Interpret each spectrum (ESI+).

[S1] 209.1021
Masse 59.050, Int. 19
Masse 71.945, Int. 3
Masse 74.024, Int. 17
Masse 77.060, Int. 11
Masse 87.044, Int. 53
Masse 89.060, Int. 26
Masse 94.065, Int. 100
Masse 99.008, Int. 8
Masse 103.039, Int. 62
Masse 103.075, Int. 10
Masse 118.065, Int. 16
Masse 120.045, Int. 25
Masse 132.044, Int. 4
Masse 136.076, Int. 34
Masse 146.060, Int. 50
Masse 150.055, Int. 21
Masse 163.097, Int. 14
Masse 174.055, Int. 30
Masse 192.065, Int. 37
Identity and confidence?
Best ion formula, uncertain: C8H17O6+. Much of the strong signal is not assigned to this ion. Eluted at 0.5 min.

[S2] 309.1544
Masse 59.050, Int. 25 C3H7O+
Masse 75.088, Int. 3
Masse 87.044, Int. 29 C4H7O2+
Masse 89.060, Int. 42 C4H9O2+
Masse 99.044, Int. 6 C5H7O2+
Masse 103.039, Int. 100 C4H7O3+
Masse 103.075, Int. 25 C5H11O2+
Masse 131.069, Int. 5 C6H11O3+
Masse 133.086, Int. 18 C6H13O3+
Masse 147.065, Int. 10 C6H11O4+
Masse 189.893, Int. 4
Masse 277.781, Int. 4
Best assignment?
Best ion formula, uncertain: C13H25O8+. Eluted at 1.8 min.

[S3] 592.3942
Masse 59.050, Int. 5 C3H7O+
Masse 87.044, Int. 14 C4H7O2+
Masse 89.060, Int. 35 C4H9O2+
Masse 90.063, Int. 3
Masse 103.039, Int. 100 C4H7O3+
Masse 103.076, Int. 7 C5H11O2+
Masse 131.070, Int. 5 C6H11O3+
Masse 133.086, Int. 24 C6H13O3+
Masse 134.089, Int. 3
Masse 147.065, Int. 11 C6H11O4+
Masse 147.102, Int. 3
Masse 163.097, Int. 3
Masse 177.112, Int. 5 C8H17O4+
Masse 191.092, Int. 3
Masse 207.122, Int. 3
Masse 235.118, Int. 4 C10H19O6+
Annotation?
Ion C26H58NO13+, likely [M+NH4]+ of C26H54O13; structure open. Likely class: Organooxygen compounds. Eluted at 2.0 min.

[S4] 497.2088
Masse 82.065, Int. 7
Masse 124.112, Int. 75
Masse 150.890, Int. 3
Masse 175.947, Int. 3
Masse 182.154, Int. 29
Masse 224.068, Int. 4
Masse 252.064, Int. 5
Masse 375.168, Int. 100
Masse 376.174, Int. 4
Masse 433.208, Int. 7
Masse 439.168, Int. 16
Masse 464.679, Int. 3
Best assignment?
Low-mass fragments fit 124.112 C8H14N+, 82.065 C5H8N+. Eluted at 2.0 min.

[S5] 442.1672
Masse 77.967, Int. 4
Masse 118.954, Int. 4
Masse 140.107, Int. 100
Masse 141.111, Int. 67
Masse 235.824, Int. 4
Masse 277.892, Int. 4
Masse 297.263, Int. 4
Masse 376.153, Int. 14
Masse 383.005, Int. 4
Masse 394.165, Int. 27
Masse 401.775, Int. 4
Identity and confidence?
Losses from the precursor: CH4S to 394.165. Low-mass fragments fit 140.107 C8H14NO+. Eluted at 2.4 min.

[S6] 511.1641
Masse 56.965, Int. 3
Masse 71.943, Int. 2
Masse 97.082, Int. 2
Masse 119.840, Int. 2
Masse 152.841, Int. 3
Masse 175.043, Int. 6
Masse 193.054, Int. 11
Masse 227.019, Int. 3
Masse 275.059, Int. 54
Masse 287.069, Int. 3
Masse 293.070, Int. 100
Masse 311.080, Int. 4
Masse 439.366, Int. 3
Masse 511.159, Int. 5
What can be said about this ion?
Tentative formulas, best first: C24H31O10S+ (70% of fragment height). Eluted at 2.5 min.

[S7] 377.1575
Masse 50.909, Int. 4
Masse 127.928, Int. 5
Masse 181.011, Int. 22 C6H6NaO5+
Masse 199.021, Int. 100 C6H8NaO6+
Masse 251.072, Int. 5
Masse 377.157, Int. 16 precursor
What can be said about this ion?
Ion C18H26NaO7+, likely [M+Na]+ of C18H26O7; structure open. Eluted at 2.9 min.
Ranked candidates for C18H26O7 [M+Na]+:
Propofol .beta.-Glucuronide, CC(C)c1cccc(C(C)C)c1OC1OC(C(=O)O)C(O)C(O)C1O: 0.43
none of these: 0.57

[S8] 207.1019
Masse 84.960, Int. 6
Masse 105.069, Int. 4 C8H9+
Masse 133.065, Int. 18 C9H9O+
Masse 139.845, Int. 3
Masse 161.096, Int. 100 C11H13O+
What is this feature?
Ion C12H15O3+, likely [M+H]+ of C12H14O3; structure open. Eluted at 3.0 min.
Ranked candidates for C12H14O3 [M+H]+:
2-(2-ethyl-2,3-dihydro-1-benzofuran-5-yl)acetic acid, CCC1Cc2cc(CC(=O)O)ccc2O1: 0.11
none of these: 0.89

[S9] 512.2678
Masse 50.904, Int. 6
Masse 65.073, Int. 6
Masse 76.040, Int. 100 C2H6NO2+
Masse 81.070, Int. 11 C6H9+
Masse 85.065, Int. 17 C5H9O+
Masse 93.070, Int. 6 C7H9+
Masse 95.086, Int. 8 C7H11+
Masse 107.085, Int. 7 C8H11+
Masse 121.102, Int. 14 C9H13+
Masse 133.101, Int. 17 C10H13+
Masse 133.173, Int. 6
Masse 145.101, Int. 13 C11H13+
Masse 157.101, Int. 13 C12H13+
Masse 159.117, Int. 7 C12H15+
Masse 161.133, Int. 8 C12H17+
Masse 181.112, Int. 7
Masse 213.164, Int. 7 C16H21+
Masse 321.258, Int. 17 C24H33+
Masse 339.268, Int. 13 C24H35O+
Masse 376.741, Int. 8
What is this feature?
Best ion formula, uncertain: C26H42NO7S+. Likely class: Steroids and steroid derivatives. Eluted at 3.2 min.
Ranked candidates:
CC(CCC(=O)NCC(=O)O)C1CCC2C3CC=C4CC(OS(=O)(=O)O)CCC4(C)C3CCC12C as [M+H]+: 0.27
CC(CCC(=O)NCC(=O)O)C1CCC2C3C(O)CC4CC(OS(=O)(=O)O)CCC4(C)C3CCC12C as [M+H-H2O]+: 0.05
none of these: 0.68

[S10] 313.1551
Masse 57.070, Int. 5 C4H9+
Masse 239.119, Int. 13 C15H15N2O+
Masse 241.135, Int. 6 C15H17N2O+
Masse 254.143, Int. 5
Masse 271.144, Int. 14 C16H19N2O2+
Masse 313.155, Int. 100 precursor
Which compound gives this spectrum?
Tentatively CCOC(=O)c1ncc2[nH]c3cccc(OC(C)C)c3c2c1C (C18H20N2O3, [M+H]+). Eluted at 5.9 min.
Ranked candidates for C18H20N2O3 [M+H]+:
CCOC(=O)c1ncc2[nH]c3cccc(OC(C)C)c3c2c1C: 0.65
COc1ccc(-c2cccc3c2NC(C)CC(=O)N3)cc1OC: 0.05
none of these: 0.30

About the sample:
Species: Homo sapiens
Instrument: Q Exactive
Study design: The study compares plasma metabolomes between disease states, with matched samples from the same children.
Sample metadata: method: C18 reverse phase, positive mode, Q Exactive; material: blood plasma; extract: methanol-water 4:1; clinical group: Kawasaki disease, acute illness
Dataset: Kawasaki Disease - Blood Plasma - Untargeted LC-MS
